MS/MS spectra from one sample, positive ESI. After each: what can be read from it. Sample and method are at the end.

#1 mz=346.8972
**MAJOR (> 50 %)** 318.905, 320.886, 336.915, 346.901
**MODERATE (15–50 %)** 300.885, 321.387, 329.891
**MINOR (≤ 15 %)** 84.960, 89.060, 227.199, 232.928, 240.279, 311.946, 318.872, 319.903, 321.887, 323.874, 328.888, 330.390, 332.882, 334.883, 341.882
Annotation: Likely inorganic or metal-containing ion. (p = 0.80). Elutes at 111 s.

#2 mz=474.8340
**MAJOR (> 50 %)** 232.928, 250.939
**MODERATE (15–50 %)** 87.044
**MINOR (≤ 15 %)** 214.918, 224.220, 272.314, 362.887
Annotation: Likely inorganic or metal-containing ion. (p = 0.80). Elutes at 257 s.

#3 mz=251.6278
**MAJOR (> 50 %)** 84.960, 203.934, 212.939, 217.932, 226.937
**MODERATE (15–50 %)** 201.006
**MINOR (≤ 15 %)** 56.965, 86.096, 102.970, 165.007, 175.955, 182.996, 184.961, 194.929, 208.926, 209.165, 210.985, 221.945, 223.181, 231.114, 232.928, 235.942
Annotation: Likely inorganic or metal-containing ion. (p = 0.65). Elutes at 274 s.

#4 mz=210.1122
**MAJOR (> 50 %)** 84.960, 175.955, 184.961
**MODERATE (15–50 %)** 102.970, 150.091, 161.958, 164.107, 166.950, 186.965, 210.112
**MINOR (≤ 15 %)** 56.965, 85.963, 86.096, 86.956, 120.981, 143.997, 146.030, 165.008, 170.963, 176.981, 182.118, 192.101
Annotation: Ion formula probably C11H16NO3+. Much of the strong signal is not assigned to this ion. Elutes at 341 s.

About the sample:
Mass spectrometer: Q Exactive
Study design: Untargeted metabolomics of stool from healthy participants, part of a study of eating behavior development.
Sample metadata: run type: blank; method: C18 RP-UHPLC, Q Exactive, positive mode
Study: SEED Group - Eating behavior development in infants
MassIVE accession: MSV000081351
